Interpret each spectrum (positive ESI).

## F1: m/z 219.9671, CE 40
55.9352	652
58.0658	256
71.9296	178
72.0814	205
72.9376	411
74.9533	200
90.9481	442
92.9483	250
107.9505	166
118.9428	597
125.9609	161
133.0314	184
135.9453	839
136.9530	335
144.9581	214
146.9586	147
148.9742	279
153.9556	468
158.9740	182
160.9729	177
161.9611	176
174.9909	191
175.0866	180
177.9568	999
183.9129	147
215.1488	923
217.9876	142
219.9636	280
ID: Likely inorganic or metal-containing ion. The spectrum may be mixed. Retention 2.7 min.

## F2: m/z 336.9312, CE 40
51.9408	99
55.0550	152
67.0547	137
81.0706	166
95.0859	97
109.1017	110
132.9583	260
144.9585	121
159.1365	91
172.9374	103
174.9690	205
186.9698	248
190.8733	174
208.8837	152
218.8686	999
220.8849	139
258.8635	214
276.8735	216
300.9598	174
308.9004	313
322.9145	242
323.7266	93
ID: Likely inorganic or metal-containing ion. The spectrum may be mixed. Retention 2.8 min.

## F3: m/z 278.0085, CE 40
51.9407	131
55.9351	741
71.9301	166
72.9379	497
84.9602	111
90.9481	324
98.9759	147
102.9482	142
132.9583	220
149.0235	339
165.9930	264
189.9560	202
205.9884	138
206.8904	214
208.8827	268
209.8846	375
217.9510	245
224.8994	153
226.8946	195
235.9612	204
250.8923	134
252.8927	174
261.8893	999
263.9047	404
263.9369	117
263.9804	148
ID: Likely inorganic or metal-containing ion. The spectrum may be mixed. Retention 2.8 min.

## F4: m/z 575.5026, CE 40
57.0707	235 <C4H9+>
62.9785	143
67.0549	209 <C5H7+>
71.0859	194 <C5H11+>
79.0548	153 <C6H7+>
81.0705	216 <C6H9+>
95.0862	345 <C7H11+>
239.2047	131
239.2371	163 <C16H31O+>
300.9652	309
310.1004	180
575.5038	999 <precursor>
ID: Ion formula probably C37H67O4+. This scan alone may not settle the call. Retention 2.8 min.

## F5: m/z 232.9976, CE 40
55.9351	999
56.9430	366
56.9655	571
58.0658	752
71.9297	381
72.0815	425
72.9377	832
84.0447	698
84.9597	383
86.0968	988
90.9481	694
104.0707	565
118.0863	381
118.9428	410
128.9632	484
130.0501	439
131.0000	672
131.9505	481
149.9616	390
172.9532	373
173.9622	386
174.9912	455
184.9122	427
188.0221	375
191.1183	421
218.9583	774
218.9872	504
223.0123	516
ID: Likely inorganic or metal-containing ion. The spectrum may be mixed. Retention 2.8 min.

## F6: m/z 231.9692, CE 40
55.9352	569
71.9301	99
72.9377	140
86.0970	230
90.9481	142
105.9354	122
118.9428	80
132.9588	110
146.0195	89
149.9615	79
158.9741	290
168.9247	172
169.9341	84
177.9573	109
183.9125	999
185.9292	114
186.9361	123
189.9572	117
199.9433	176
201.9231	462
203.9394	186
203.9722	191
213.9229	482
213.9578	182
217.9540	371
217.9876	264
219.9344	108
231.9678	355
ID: Likely inorganic or metal-containing ion. The spectrum may be mixed. Retention 2.8 min.

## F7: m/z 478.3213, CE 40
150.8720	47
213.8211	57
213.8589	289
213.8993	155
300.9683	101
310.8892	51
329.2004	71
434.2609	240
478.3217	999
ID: Composition C33H40N3+; not identified further. This scan alone may not settle the call. Retention 2.8 min.

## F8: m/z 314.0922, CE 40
53.9896	32
55.9350	66
72.9377	32
89.0744	33
97.0289	400 <C5H5O2+>
97.0854	33
130.9973	34
136.0619	999 <C5H6N5+ protonated adenine>
164.0573	81 <C6H6N5O+>
175.0081	35
183.9125	77
296.0795	46
300.9522	80
314.0900	197 <precursor>
ID: Likely 5'-Deoxy-5'-(methylsulfinyl)adenosine, C[S+]([O-])CC1OC(n2cnc3c(N)ncnc32)C(O)C1O (C11H15N5O4S, [M+H]+). Class: 5'-deoxyribonucleosides. Retention 2.8 min.
Structure candidates for C11H15N5O4S [M+H]+, most likely first: 5'-Deoxy-5'-(methylsulfinyl)adenosine, C[S+]([O-])CC1OC(n2cnc3c(N)ncnc32)C(O)C1O: 0.70; something else: 0.30

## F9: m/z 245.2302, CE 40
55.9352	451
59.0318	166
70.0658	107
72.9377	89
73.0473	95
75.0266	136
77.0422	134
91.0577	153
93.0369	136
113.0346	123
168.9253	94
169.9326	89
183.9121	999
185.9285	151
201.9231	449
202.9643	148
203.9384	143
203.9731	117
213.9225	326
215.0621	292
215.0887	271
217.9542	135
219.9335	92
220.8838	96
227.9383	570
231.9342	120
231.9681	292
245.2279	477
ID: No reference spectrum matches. No confident formula. The spectrum may be mixed. Retention 2.8 min.

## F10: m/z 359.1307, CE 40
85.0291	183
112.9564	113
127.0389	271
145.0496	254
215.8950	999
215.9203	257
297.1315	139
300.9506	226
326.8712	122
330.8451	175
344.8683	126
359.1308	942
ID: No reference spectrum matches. No confident formula. Small ions: 127.0389 C6H7O3+, 85.0291 C4H5O2+. Retention 2.8 min.

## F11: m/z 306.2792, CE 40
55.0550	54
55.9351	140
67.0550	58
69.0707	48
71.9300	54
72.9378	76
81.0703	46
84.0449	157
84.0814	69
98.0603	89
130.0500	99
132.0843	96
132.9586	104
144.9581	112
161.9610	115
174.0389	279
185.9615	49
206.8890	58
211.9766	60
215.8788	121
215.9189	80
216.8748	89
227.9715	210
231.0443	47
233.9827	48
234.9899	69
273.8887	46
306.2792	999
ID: Ion formula probably C20H36NO+. This scan alone may not settle the call. The spectrum may be mixed. Retention 2.8 min.

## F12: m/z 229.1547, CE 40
58.0658	20 <C3H8N+>
59.0737	6
60.0815	36 <C3H10N+ protonated trimethylamine>
70.0657	139 <C4H8N+ pyrrolinium (proline/pyrrolidine immonium)>
96.0812	5
114.0553	23 <C5H8NO2+>
114.0915	9 <C6H12NO+>
116.0707	5
124.0758	23 <C7H10NO+>
142.0862	222 <C7H12NO2+>
170.0814	14 <C8H12NO3+>
218.9593	9
229.1543	999 <precursor>
ID: Likely Tmap, CC(C(=O)N1CCCC1C(=O)[O-])[N+](C)(C)C (C11H21N2O3, [M]+). Retention 2.8 min.
Structure candidates for C11H20N2O3 [M]+, most likely first: Tmap, CC(C(=O)N1CCCC1C(=O)[O-])[N+](C)(C)C: 0.71; something else: 0.29

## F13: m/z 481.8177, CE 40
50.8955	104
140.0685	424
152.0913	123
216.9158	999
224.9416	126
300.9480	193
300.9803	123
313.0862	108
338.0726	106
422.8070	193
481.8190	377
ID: Likely inorganic or metal-containing ion. Retention 2.8 min.

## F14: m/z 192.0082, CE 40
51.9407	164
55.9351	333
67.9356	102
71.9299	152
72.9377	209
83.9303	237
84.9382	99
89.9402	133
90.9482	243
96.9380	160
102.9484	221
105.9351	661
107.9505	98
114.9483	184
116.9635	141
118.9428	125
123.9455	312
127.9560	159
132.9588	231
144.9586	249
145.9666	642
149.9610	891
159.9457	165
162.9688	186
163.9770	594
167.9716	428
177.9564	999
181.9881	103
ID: Likely inorganic or metal-containing ion. Retention 2.8 min.

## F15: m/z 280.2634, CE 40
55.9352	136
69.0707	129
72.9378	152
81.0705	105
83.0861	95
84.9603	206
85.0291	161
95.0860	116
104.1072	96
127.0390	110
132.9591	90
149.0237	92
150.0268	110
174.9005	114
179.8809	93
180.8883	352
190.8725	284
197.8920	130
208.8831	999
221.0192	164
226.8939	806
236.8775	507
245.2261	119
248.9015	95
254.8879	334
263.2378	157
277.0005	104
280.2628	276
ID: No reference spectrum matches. No confident formula. Small ions: 104.1072 C5H14NO+, 95.0860 C7H11+, 83.0861 C6H11+, 81.0705 C6H9+. The spectrum may be mixed. Retention 2.8 min.

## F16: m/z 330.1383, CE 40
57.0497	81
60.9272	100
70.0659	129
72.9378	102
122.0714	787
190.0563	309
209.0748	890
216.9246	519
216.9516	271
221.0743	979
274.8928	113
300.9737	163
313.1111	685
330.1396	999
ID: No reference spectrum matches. Ranked ion formulas (unconfirmed): C16H20N5OS+ 0.35. Small ions: 122.0714 C6H8N3+, 70.0659 C4H8N+. Retention 2.8 min.

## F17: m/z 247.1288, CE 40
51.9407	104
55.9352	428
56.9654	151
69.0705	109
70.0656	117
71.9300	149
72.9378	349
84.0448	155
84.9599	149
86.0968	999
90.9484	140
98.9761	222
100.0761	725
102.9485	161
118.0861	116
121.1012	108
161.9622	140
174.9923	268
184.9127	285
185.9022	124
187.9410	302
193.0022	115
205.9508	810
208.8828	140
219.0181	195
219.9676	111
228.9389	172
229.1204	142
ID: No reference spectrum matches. No confident formula. Small ions: 121.1012 C9H13+, 118.0861 C5H12NO2+, 100.0761 C5H10NO+, 86.0968 C5H12N+, 84.0448 C4H6NO+, 70.0656 C4H8N+, 69.0705 C5H9+. Often a marker: 86.0968 (leucine or isoleucine immonium), 84.0448 (glutamate or glutamine fragment); isomers are possible. The spectrum may be mixed. Retention 2.8 min.

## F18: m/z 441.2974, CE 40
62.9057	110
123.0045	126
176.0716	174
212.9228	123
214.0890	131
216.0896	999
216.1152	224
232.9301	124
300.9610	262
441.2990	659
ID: Ion formula probably C26H42NaO4+. This ion alone may not settle the call. Retention 2.8 min.

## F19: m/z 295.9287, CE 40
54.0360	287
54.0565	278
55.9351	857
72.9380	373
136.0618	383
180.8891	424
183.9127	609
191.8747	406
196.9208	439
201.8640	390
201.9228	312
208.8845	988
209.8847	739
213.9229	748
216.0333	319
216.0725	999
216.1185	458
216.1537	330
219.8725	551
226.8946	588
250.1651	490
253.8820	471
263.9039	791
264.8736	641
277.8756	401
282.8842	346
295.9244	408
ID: Likely inorganic or metal-containing ion. The spectrum may be mixed. Retention 2.8 min.

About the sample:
Source: Triticum aestivum
Acquired on: Thermo Q Exactive HF-X Orbitrap
Material: grain
Extract: 80% methanol
Strain: Zhoumai 22
Method: positive polarity, C18
Run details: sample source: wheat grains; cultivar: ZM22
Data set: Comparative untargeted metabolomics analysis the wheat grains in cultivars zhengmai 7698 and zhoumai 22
